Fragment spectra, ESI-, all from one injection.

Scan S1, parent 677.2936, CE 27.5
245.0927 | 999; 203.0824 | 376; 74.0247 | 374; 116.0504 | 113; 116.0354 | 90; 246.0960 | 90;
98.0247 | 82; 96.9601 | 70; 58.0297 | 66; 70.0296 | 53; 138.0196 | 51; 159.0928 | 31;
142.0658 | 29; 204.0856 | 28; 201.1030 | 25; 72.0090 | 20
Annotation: Low-mass fragments fit 138.0196 C6H4NO3-, 116.0504 C8H6N-, 116.0354 C4H6NO3-, 98.0247 C4H4NO2-, 74.0247 C2H4NO2-, 70.0296 C3H4NO-, 58.0297 C2H4NO-.

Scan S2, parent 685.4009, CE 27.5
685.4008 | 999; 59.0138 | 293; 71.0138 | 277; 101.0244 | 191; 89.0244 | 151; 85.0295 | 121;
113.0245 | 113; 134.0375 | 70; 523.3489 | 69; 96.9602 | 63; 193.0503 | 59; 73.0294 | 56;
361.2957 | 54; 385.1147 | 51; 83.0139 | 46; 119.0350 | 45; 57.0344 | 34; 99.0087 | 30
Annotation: Ion C32H61O15-, likely [M-H]- of C32H62O15; structure open. Confidence 0.89.
Peaks: 685.4008 C32H61O15- (precursor); 523.3489 C26H51O10- loss of C6H10O5; 361.2957 C20H41O5-; 193.0503 C10H9O4-; 134.0375 C8H6O2-•; 119.0350 C4H7O4-; 113.0245 C5H5O3-; 101.0244 C4H5O3-; 99.0087 C4H3O3-; 89.0244 C3H5O3-; 85.0295 C4H5O2-; 83.0139 C4H3O2-; 73.0294 C3H5O2-; 71.0138 C3H3O2-; 59.0138 C2H3O2-; 57.0344 C3H5O-

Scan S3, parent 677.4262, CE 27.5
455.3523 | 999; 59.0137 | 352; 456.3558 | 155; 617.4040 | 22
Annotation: Composition C38H61O10-; not identified further.

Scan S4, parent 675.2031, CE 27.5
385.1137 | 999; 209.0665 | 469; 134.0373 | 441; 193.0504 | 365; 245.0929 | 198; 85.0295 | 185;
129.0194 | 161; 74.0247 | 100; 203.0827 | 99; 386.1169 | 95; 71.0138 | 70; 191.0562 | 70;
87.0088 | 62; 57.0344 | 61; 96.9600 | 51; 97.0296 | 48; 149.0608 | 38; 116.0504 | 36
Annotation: Ranked ion formulas (unconfirmed): C31H35N2O15- (97% of fragment height). Low-mass fragments fit 129.0194 C5H5O4-, 87.0088 C3H3O3-, 85.0295 C4H5O2-, 74.0247 C2H4NO2-, 71.0138 C3H3O2-, 57.0344 C3H5O-.

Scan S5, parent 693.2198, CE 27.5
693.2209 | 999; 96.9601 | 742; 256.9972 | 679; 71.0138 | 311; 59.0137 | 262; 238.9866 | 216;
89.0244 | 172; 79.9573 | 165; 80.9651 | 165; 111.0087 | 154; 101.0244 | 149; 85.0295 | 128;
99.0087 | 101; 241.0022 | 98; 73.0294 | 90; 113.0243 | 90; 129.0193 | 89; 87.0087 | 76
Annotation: Ranked ion formulas (unconfirmed): C37H41O9S2- (94% of fragment height); C28H41N2O16S- (94% of fragment height). Top candidate: [M-H]- of C37H42O9S2. Assuming C37H41O9S2-: assigned ions: 256.9972 C6H9O9S-, 241.0022 C6H9O8S-, 238.9866 C6H7O8S-, 129.0193 C5H5O4-, 113.0243 C5H5O3-, 111.0087 C5H3O3-, 101.0244 C4H5O3-, 99.0087 C4H3O3-, 96.9601 HO4S-, 89.0244 C3H5O3-, 87.0087 C3H3O3-, 85.0295 C4H5O2-, 80.9651 HO3S-, 73.0294 C3H5O2-, 71.0138 C3H3O2-, 59.0137 C2H3O2-.

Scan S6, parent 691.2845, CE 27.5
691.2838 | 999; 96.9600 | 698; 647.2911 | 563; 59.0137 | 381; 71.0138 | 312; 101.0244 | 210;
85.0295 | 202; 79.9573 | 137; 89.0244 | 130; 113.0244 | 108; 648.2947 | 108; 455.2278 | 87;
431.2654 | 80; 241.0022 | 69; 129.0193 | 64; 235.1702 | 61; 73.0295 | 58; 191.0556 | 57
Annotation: Low-mass fragments fit 113.0244 C5H5O3-, 101.0244 C4H5O3-, 89.0244 C3H5O3-, 85.0295 C4H5O2-, 73.0295 C3H5O2-, 71.0138 C3H3O2-, 59.0137 C2H3O2-.

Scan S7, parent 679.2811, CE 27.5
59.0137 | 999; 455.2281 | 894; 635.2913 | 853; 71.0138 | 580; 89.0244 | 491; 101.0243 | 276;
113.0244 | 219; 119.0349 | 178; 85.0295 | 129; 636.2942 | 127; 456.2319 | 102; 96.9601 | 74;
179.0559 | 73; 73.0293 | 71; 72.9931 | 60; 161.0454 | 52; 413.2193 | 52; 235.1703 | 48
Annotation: Ion formula probably C30H47O17-. Confidence 0.61.
Peaks: 635.2913 C29H47O15- loss of CO2; 455.2281 C23H35O9-; 413.2193 C21H33O8-; 235.1703 C15H23O2-; 179.0559 C6H11O6-; 161.0454 C6H9O5-; 119.0349 C4H7O4-; 113.0244 C5H5O3-; 101.0243 C4H5O3-; 89.0244 C3H5O3-; 85.0295 C4H5O2-; 73.0293 C3H5O2-; 72.9931 C2HO3-; 71.0138 C3H3O2-; 59.0137 C2H3O2-

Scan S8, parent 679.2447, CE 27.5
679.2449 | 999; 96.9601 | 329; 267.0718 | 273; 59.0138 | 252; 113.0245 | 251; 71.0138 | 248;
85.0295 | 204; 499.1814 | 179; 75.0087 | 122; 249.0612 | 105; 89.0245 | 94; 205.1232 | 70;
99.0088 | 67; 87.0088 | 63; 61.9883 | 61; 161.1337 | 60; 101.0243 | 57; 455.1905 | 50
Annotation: Composition C29H43O18-; not identified further. Confidence 0.96.
Peaks: 679.2449 C29H43O18- (precursor); 267.0718 C9H15O9-; 249.0612 C9H13O8-; 205.1232 C13H17O2-; 161.1337 C12H17-; 113.0245 C5H5O3-; 101.0243 C4H5O3-; 99.0088 C4H3O3-; 89.0245 C3H5O3-; 87.0088 C3H3O3-; 85.0295 C4H5O2-; 75.0087 C2H3O3-; 71.0138 C3H3O2-; 59.0138 C2H3O2-

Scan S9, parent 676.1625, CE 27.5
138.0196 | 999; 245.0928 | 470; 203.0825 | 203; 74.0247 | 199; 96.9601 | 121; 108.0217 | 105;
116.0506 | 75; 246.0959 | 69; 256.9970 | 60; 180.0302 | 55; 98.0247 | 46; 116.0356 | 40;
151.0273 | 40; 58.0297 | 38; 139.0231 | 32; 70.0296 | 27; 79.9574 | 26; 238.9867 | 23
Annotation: Low-mass fragments fit 138.0196 C6H4NO3-, 116.0506 C8H6N-, 74.0247 C2H4NO2-.

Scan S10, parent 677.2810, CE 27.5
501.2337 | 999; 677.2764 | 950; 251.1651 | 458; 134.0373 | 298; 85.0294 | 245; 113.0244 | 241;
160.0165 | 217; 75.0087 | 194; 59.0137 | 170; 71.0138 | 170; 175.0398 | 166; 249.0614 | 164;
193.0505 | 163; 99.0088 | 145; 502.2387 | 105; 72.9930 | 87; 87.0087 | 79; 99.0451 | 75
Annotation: Ranked ion formulas (unconfirmed): C34H45O14- (92% of fragment height). Top candidate: [M-H]- of C34H46O14. Assuming C34H45O14-: assigned ions: 501.2337 C24H37O11-, 251.1651 C15H23O3-, 249.0614 C9H13O8-, 193.0505 C10H9O4-, 175.0398 C10H7O3-, 113.0244 C5H5O3-, 99.0451 C5H7O2-, 99.0088 C4H3O3-, 87.0087 C3H3O3-, 85.0294 C4H5O2-, 75.0087 C2H3O3-, 72.9930 C2HO3-, 71.0138 C3H3O2-, 59.0137 C2H3O2-.

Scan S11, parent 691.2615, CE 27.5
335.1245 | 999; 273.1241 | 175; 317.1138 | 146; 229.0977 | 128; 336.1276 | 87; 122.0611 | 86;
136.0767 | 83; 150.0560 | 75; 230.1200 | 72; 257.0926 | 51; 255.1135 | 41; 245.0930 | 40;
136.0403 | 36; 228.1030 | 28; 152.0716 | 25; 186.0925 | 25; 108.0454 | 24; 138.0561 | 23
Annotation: Ion formula probably C35H39N4O11-. Confidence 0.51.
Peaks: 335.1245 C16H19N2O6-; 273.1241 C15H17N2O3-; 255.1135 C15H15N2O2-; 245.0930 C13H13N2O3-; 230.1200 C14H16NO2-; 150.0560 C8H8NO2-; 136.0767 C8H10NO-; 122.0611 C7H8NO-

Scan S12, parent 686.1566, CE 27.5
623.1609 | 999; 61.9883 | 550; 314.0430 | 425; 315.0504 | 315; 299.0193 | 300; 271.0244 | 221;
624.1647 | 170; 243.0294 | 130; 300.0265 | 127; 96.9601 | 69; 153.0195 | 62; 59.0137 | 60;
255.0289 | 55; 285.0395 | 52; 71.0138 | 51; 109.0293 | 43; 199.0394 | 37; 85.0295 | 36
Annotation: Low-mass fragments fit 71.0138 C3H3O2-, 59.0137 C2H3O2-.

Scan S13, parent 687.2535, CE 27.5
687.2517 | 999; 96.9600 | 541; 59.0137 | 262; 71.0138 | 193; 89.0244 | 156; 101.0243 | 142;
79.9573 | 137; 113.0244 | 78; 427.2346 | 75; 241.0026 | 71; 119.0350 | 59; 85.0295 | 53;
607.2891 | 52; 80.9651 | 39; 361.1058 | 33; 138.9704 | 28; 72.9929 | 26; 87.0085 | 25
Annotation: Low-mass fragments fit 113.0244 C5H5O3-, 101.0243 C4H5O3-, 89.0244 C3H5O3-, 85.0295 C4H5O2-, 71.0138 C3H3O2-, 59.0137 C2H3O2-.

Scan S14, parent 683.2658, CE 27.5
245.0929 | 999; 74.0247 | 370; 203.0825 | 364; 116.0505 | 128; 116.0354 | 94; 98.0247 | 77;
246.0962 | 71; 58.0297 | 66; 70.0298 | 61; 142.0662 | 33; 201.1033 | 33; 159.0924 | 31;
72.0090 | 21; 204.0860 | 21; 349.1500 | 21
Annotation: Low-mass fragments fit 116.0505 C8H6N-, 116.0354 C4H6NO3-, 98.0247 C4H4NO2-, 74.0247 C2H4NO2-, 70.0298 C3H4NO-, 58.0297 C2H4NO-.

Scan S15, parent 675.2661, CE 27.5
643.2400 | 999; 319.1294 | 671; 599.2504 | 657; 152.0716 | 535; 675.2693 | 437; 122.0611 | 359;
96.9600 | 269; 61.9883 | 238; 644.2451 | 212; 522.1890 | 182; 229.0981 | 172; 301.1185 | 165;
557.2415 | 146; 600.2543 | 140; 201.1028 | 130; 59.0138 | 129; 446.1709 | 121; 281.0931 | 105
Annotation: Composition C35H39N4O10-; not identified further.

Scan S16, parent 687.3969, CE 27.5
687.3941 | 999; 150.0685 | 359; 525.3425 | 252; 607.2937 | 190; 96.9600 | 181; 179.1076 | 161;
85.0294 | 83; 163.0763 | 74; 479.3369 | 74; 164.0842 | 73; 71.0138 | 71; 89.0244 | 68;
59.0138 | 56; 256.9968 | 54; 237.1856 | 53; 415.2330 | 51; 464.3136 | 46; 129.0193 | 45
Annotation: Low-mass fragments fit 89.0244 C3H5O3-, 85.0294 C4H5O2-, 71.0138 C3H3O2-, 59.0138 C2H3O2-.

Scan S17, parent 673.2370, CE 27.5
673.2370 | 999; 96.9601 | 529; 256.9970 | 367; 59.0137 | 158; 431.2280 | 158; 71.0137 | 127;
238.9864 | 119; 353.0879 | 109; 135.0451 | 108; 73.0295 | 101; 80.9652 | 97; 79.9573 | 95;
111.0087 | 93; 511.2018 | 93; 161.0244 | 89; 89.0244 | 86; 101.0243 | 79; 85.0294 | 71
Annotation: Low-mass fragments fit 111.0087 C5H3O3-, 101.0243 C4H5O3-, 89.0244 C3H5O3-, 85.0294 C4H5O2-, 73.0295 C3H5O2-, 71.0137 C3H3O2-, 59.0137 C2H3O2-.

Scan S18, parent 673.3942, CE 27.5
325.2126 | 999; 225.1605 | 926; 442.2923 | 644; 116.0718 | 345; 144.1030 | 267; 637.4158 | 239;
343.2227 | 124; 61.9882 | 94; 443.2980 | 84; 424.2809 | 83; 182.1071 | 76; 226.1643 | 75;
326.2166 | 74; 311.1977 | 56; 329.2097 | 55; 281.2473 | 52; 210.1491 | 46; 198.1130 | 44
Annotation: Low-mass fragments fit 144.1030 C7H14NO2-, 116.0718 C5H10NO2-.

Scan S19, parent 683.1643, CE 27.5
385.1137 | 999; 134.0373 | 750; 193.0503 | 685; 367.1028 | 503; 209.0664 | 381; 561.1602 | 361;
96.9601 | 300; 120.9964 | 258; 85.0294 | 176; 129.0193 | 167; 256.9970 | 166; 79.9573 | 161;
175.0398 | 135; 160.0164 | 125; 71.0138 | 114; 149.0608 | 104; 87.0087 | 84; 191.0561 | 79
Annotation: Ion formula probably C30H35O16S-. Confidence 0.53.
Peaks: 385.1137 C17H21O10-; 367.1028 C21H19O4S-; 256.9970 C6H9O9S-; 209.0664 C7H13O7-; 193.0503 C10H9O4-; 191.0561 C7H11O6-; 175.0398 C10H7O3-; 149.0608 C9H9O2-; 134.0373 C8H6O2-•; 129.0193 C5H5O4-; 120.9964 C3H5O3S-; 96.9601 HO4S-; 87.0087 C3H3O3-; 85.0294 C4H5O2-; 71.0138 C3H3O2-

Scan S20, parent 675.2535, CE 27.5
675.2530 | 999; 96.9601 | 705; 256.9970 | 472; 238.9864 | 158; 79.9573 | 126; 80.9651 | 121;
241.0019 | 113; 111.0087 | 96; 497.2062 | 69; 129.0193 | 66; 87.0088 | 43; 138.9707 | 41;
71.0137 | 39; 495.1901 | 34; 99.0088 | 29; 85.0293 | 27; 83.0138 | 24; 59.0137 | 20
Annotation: Low-mass fragments fit 111.0087 C5H3O3-, 87.0088 C3H3O3-, 71.0137 C3H3O2-.

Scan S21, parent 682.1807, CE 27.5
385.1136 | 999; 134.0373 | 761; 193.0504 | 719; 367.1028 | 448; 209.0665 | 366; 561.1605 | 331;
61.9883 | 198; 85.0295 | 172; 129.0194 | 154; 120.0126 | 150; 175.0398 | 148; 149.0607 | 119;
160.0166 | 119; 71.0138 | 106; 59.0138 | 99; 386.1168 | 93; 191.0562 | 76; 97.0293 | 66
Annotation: Low-mass fragments fit 129.0194 C5H5O4-, 97.0293 C5H5O2-, 85.0295 C4H5O2-, 71.0138 C3H3O2-, 59.0138 C2H3O2-.

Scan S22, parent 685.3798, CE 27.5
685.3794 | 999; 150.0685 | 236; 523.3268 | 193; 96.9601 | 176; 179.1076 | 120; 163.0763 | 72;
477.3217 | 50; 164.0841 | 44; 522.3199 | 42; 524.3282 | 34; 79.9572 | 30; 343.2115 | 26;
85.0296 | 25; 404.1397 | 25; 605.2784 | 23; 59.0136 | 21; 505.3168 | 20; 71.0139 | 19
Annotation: Ion formula probably C35H57O13-. Confidence 0.81.
Peaks: 685.3794 C35H57O13- (precursor); 522.3199 C29H46O8-•; 505.3168 C29H45O7- loss of C6H12O6; 477.3217 C28H45O6-; 179.1076 C11H15O2-; 164.0841 C10H12O2-•; 163.0763 C10H11O2-; 150.0685 C9H10O2-•; 85.0296 C4H5O2-; 71.0139 C3H3O2-; 59.0136 C2H3O2-

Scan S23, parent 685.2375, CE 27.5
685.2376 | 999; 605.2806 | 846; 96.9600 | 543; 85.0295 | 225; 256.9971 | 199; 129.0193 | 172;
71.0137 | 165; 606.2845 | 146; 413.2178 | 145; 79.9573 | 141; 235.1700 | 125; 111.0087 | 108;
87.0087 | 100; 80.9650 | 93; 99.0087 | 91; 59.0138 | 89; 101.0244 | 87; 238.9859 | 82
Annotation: Ranked ion formulas (unconfirmed): C33H41N4O8S2- (100% of fragment height). Losses from the precursor: SO3 to 605.2806. Low-mass fragments fit 111.0087 C5H3O3-, 101.0244 C4H5O3-, 99.0087 C4H3O3-, 87.0087 C3H3O3-, 85.0295 C4H5O2-, 71.0137 C3H3O2-, 59.0138 C2H3O2-.

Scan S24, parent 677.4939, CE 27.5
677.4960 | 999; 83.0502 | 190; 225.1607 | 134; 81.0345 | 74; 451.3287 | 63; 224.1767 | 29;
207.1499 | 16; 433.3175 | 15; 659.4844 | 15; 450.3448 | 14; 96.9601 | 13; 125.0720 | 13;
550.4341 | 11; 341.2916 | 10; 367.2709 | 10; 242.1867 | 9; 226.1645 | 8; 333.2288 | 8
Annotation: Ion formula probably C36H65N6O6-. Confidence 0.81.
Peaks: 677.4960 C36H65N6O6- (precursor); 550.4341 C30H56N5O4- loss of C6H9NO2; 451.3287 C24H43N4O4-; 450.3448 C24H44N5O3-; 333.2288 C17H33O6-; 225.1607 C12H21N2O2-; 224.1767 C12H22N3O-; 207.1499 C12H19N2O-; 125.0720 C6H9N2O-; 83.0502 C5H7O-; 81.0345 C5H5O-

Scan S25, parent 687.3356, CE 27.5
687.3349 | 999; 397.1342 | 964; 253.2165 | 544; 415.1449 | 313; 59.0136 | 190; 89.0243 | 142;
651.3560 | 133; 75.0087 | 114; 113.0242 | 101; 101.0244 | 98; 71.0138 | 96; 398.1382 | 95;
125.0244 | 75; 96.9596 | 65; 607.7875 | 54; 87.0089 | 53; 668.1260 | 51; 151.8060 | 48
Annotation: Low-mass fragments fit 125.0244 C6H5O3-, 113.0242 C5H5O3-, 101.0244 C4H5O3-, 89.0243 C3H5O3-, 87.0089 C3H3O3-, 75.0087 C2H3O3-, 71.0138 C3H3O2-, 59.0136 C2H3O2-.

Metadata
Species named by the depositors: Bassia scoparia
Acquired on: Q Exactive
Dataset: Reference metabolome of Bassia scoparia, several tissues, redundant spectra removed
